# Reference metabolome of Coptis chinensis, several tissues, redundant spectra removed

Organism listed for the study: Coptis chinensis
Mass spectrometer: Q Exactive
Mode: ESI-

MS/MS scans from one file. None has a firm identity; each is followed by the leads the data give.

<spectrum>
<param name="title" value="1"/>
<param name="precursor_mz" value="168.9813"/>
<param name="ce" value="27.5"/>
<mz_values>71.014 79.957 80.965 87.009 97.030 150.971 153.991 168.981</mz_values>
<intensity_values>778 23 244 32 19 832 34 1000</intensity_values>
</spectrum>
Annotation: Likely 3-sulfolactic acid, O=C(O)C(O)CS(=O)(=O)O (C3H6O6S, [M-H]-).
Candidates for C3H6O6S [M-H]-, with the chance of each: 3-sulfolactic acid, O=C(O)C(O)CS(=O)(=O)O 0.77; other 0.23
Fragment ions: 71.014 C3H3O2- (loss of H2O4S); 80.965 HO3S- (loss of C3H4O3); 150.971 C3H3O5S- (loss of H2O); 168.981 precursor

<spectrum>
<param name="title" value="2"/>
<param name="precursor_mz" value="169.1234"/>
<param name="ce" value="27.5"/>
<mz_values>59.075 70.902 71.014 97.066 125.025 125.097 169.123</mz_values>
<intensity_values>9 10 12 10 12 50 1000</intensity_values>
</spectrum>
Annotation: [M-H]- of C10H18O2; best candidate, uncertain: Citronellic acid, CC(C)=CCCC(C)CC(=O)O.
Candidates for C10H18O2 [M-H]-, with the chance of each: Citronellic acid, CC(C)=CCCC(C)CC(=O)O 0.53; other 0.47
Fragment ions: 71.014 C3H3O2- (loss of C7H14); 97.066 C6H9O- (loss of C4H8O); 125.097 C8H13O- (loss of C2H4O); 169.123 precursor

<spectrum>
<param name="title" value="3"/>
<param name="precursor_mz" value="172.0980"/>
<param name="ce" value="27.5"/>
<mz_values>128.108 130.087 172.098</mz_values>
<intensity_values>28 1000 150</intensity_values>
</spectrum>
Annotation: Tentatively N-acetyl-l-leucine, CC(=O)NC(CC(C)C)C(=O)O or a related isomer (C8H15NO3, [M-H]-). Class: Carboxylic acids and derivatives.
Candidates for C8H15NO3 [M-H]-, with the chance of each: N-acetyl-l-leucine, CC(=O)NC(CC(C)C)C(=O)O 0.52; N-Acetyl-allo-isoleucine, CCC(C)C(NC(C)=O)C(=O)O 0.19; other 0.29
Fragment ions: 130.087 C6H12NO2- (loss of C2H2O); 172.098 precursor

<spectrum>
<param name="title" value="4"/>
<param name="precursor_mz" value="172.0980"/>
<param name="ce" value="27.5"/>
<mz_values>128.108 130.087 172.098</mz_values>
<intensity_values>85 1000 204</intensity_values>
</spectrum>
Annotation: Tentatively N-acetyl-l-leucine, CC(=O)NC(CC(C)C)C(=O)O or a related isomer (C8H15NO3, [M-H]-). Class: Carboxylic acids and derivatives.
Candidates for C8H15NO3 [M-H]-, with the chance of each: N-acetyl-l-leucine, CC(=O)NC(CC(C)C)C(=O)O 0.52; N-Acetyl-allo-isoleucine, CCC(C)C(NC(C)=O)C(=O)O 0.19; other 0.29
Fragment ions: 128.108 C7H14NO- (loss of CO2); 130.087 C6H12NO2- (loss of C2H2O); 172.098 precursor

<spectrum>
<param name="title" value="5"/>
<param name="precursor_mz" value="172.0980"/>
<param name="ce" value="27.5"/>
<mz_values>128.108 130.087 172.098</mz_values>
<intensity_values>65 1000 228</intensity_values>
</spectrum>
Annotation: Tentatively N-acetyl-l-leucine, CC(=O)NC(CC(C)C)C(=O)O or a related isomer (C8H15NO3, [M-H]-). Class: Carboxylic acids and derivatives.
Candidates for C8H15NO3 [M-H]-, with the chance of each: N-acetyl-l-leucine, CC(=O)NC(CC(C)C)C(=O)O 0.52; N-Acetyl-allo-isoleucine, CCC(C)C(NC(C)=O)C(=O)O 0.19; other 0.29
Fragment ions: 128.108 C7H14NO- (loss of CO2); 130.087 C6H12NO2- (loss of C2H2O); 172.098 precursor

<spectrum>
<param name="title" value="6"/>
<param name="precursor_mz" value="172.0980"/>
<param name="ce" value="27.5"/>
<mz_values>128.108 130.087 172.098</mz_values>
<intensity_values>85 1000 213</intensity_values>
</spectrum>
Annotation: Tentatively N-acetyl-l-leucine, CC(=O)NC(CC(C)C)C(=O)O or a related isomer (C8H15NO3, [M-H]-).
Candidates for C8H15NO3 [M-H]-, with the chance of each: N-acetyl-l-leucine, CC(=O)NC(CC(C)C)C(=O)O 0.52; N-Acetyl-allo-isoleucine, CCC(C)C(NC(C)=O)C(=O)O 0.19; other 0.29
Fragment ions: 128.108 C7H14NO- (loss of CO2); 130.087 C6H12NO2- (loss of C2H2O); 172.098 precursor

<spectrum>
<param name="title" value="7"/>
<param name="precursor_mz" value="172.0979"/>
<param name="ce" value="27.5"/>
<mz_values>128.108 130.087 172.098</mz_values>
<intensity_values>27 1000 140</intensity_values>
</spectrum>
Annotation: Tentatively N-acetyl-l-leucine, CC(=O)NC(CC(C)C)C(=O)O or a related isomer (C8H15NO3, [M-H]-).
Candidates for C8H15NO3 [M-H]-, with the chance of each: N-acetyl-l-leucine, CC(=O)NC(CC(C)C)C(=O)O 0.52; N-Acetyl-allo-isoleucine, CCC(C)C(NC(C)=O)C(=O)O 0.19; other 0.29
Fragment ions: 130.087 C6H12NO2- (loss of C2H2O); 172.098 precursor

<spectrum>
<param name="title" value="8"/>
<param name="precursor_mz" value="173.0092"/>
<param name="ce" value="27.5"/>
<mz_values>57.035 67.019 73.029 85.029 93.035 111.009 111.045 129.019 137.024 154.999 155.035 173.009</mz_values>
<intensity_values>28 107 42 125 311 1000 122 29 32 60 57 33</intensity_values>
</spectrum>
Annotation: Best ion formula, uncertain: C6H5O6-. The call may need more than this one scan.
Fragment ions: 67.019 C4H3O- (loss of C2H2O5); 73.029 C3H5O2- (loss of C3O4); 85.029 C4H5O2- (loss of C2O4); 111.009 C5H3O3- (loss of CH2O3); 173.009 precursor

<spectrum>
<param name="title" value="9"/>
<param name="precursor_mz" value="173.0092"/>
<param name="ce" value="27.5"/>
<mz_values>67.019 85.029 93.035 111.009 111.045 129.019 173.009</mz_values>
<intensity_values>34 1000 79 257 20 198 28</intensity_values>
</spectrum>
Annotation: Likely Aconitic acid, O=C(O)C=C(CC(=O)O)C(=O)O (C6H6O6, [M-H]-). Class: Carboxylic acids and derivatives.
Candidates for C6H6O6 [M-H]-, with the chance of each: Aconitic acid, O=C(O)C=C(CC(=O)O)C(=O)O 0.88; other 0.12
Fragment ions: 85.029 C4H5O2- (loss of C2O4); 111.009 C5H3O3- (loss of CH2O3); 129.019 C5H5O4- (loss of CO2); 173.009 precursor

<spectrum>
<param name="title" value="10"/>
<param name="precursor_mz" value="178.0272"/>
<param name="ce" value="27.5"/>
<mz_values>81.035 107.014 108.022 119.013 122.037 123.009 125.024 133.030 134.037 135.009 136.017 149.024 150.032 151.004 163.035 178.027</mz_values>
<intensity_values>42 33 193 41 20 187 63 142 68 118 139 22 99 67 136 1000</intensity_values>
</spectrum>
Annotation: Losses from the precursor: CO to 150.032, C2H2O to 136.017, CO2 to 134.037. Fragments with one fitting formula: 125.024 C6H5O3-, 81.035 C5H5O-. Formula candidates: C5H9NO4P- (score 0.09, explains 87%).

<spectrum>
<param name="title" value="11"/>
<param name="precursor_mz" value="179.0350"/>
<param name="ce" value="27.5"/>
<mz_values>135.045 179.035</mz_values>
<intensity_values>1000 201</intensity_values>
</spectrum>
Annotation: Likely Caffeic acid, O=C(O)C=Cc1ccc(O)c(O)c1 (C9H8O4, [M-H]-).
Candidates for C9H8O4 [M-H]-, with the chance of each: Caffeic acid, O=C(O)C=Cc1ccc(O)c(O)c1 0.87; other 0.13
Fragment ions: 135.045 C8H7O2- (loss of CO2); 179.035 precursor

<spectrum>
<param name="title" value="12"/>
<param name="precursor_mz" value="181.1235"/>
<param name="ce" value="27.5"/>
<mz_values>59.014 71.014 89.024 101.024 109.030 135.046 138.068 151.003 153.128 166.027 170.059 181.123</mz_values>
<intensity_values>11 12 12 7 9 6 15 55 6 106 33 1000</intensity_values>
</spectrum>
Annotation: Composition C11H17O2-; not identified further.

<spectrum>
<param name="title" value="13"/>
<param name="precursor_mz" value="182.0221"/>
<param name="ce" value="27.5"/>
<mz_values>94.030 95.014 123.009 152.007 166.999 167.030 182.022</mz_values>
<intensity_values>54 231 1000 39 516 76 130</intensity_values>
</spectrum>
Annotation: Formula candidates: C4H9NO5P- (score 0.67, explains 69%). If right, neutral C4H10NO5P, [M-H]-.

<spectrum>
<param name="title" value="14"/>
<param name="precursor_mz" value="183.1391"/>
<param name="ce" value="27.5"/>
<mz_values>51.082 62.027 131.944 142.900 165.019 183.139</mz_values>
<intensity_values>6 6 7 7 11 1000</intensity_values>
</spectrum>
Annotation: Composition C11H19O2-; not identified further.

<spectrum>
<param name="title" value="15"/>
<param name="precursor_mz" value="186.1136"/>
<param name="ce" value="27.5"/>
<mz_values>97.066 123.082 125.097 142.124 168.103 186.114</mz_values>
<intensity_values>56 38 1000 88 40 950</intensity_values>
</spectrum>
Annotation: [M-H]- of C9H17NO3; best candidate, uncertain: 9-amino-9-oxononanoic acid, NC(=O)CCCCCCCC(=O)O.
Candidates for C9H17NO3 [M-H]-, with the chance of each: 9-amino-9-oxononanoic acid, NC(=O)CCCCCCCC(=O)O 0.61; 8-amino-2-methyl-8-oxooctanoic acid, CC(CCCCCC(N)=O)C(=O)O 0.04; other 0.35
Fragment ions: 97.066 C6H9O- (loss of C3H7NO2); 125.097 C8H13O- (loss of CH3NO2); 142.124 C8H16NO- (loss of CO2); 168.103 C9H14NO2- (loss of H2O); 186.114 precursor
